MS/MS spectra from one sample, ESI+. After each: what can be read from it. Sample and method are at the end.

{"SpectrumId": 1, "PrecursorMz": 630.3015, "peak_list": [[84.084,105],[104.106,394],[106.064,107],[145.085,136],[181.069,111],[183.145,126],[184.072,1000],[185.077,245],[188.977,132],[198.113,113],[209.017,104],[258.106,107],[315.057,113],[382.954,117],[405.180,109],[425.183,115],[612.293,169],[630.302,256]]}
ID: Losses from the precursor: H2O to 612.293. By mass alone: 104.106 C5H14NO+. Often a marker: 104.106 (choline); isomers are possible. Formula: undetermined. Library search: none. Observed at 4.3 min.

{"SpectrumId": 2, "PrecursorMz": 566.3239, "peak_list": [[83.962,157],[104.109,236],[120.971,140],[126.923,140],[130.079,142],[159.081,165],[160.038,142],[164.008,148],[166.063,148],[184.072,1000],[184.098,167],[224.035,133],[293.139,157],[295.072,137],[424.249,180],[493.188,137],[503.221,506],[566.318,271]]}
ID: Ion formula probably C30H49NO7P+. This ion alone may not settle the call. Observed at 5.6 min.

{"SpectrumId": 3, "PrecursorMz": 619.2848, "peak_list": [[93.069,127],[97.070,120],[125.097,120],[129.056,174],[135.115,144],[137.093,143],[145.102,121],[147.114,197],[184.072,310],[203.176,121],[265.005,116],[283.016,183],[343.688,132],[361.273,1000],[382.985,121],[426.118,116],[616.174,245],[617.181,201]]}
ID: By mass alone: 145.102 C11H13+. Formula: undetermined. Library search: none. Observed at 6.3 min.

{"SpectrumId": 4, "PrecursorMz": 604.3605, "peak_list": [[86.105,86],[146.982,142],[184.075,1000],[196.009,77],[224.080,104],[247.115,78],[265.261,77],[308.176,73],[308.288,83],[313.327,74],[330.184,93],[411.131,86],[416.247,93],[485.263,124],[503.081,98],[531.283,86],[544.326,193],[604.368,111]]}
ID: Ion formula probably C30H55NO9P+. This scan alone may not settle the call. Observed at 6.9 min.

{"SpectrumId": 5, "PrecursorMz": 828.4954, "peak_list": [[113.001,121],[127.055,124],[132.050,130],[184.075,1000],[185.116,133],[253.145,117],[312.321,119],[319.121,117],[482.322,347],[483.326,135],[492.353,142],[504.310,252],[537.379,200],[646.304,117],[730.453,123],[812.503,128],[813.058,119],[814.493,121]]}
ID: By mass alone: 127.055 C10H7+. Formula: undetermined. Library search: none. Observed at 7.4 min.

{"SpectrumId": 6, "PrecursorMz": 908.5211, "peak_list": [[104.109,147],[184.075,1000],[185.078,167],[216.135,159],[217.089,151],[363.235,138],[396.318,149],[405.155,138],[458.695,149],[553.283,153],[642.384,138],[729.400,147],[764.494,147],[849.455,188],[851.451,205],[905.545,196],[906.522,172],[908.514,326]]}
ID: Ion formula probably C46H80NNaO13P+. This ion alone may not settle the call. Observed at 7.6 min.
Assigned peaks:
851.451 C42H71NNaO13P+•
849.455 C43H71NaO13P+ (C3H9N lost)
729.400 C37H62O12P+
405.155 C21H25O8+
217.089 C16H11N+•
216.135 C12H19NNaO+

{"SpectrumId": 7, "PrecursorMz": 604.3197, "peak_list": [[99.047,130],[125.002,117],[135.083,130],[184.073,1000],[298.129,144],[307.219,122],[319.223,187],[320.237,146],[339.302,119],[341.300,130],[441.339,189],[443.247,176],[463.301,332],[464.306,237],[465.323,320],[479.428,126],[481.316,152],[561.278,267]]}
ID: Losses from the precursor: C2H8NO4P to 463.301. Formula: undetermined. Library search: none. Observed at 7.6 min.

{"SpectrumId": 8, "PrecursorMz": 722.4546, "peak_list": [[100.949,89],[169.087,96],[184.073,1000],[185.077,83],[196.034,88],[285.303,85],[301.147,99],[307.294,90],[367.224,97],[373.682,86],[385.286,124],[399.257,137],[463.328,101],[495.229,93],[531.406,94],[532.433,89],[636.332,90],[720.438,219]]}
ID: Ion formula probably C36H69NO11P+. This scan alone may not settle the call. Observed at 7.6 min.
Assigned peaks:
531.406 C33H55O5+
463.328 C24H47O8+
385.286 C22H42O3P+
367.224 C17H36O6P+
169.087 C9H13O3+

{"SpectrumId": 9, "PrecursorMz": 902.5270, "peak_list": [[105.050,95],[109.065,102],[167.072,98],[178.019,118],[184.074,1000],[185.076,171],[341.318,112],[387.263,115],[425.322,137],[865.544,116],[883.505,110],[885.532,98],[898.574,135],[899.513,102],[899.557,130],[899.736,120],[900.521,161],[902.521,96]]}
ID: By mass alone: 109.065 C7H9O+. Formula: undetermined. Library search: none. Observed at 7.8 min.

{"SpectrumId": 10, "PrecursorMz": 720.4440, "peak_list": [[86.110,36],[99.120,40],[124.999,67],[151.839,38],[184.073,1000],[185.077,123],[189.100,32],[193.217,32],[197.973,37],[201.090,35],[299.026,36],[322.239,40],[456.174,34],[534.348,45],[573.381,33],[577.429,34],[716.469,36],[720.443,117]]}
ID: Likely the lipid PC 28:3;O3 (C36H66NO11P, [M+H]+). Observed at 7.9 min.
Assigned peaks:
720.443 C36H67NO11P+ (precursor)
124.999 C2H6O4P+

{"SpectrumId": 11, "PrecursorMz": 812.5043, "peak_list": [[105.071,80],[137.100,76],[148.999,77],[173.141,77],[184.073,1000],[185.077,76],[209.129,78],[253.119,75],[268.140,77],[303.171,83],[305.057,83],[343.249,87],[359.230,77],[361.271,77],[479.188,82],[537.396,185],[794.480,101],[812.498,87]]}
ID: By mass alone: 105.071 C8H9+. Formula: undetermined. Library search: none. Observed at 8.1 min.

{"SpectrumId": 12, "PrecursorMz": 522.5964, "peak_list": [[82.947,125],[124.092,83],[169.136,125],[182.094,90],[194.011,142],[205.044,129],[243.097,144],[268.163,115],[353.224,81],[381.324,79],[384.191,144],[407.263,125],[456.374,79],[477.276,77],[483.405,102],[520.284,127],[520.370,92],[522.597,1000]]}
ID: Ion formula probably C36H76N+. Some main peaks are unassigned, so the spectrum may be mixed. Observed at 13.1 min.

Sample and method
Sample origin: Mus musculus
Instrument: maXis
Preparation in this study: Tissue and swab extracts in ethanol-water (9:1) or methanol-water (1:1) with sulfa drug internal standards; reverse phase C18 LC-MS, ESI positive, maXis impact HD QTOF.
Run details: sex: female; extract: ethanol-water (9:1); genotype: germ free; health: healthy; method: extraction ethanol-water (9:1); C18 positive ESI
Project: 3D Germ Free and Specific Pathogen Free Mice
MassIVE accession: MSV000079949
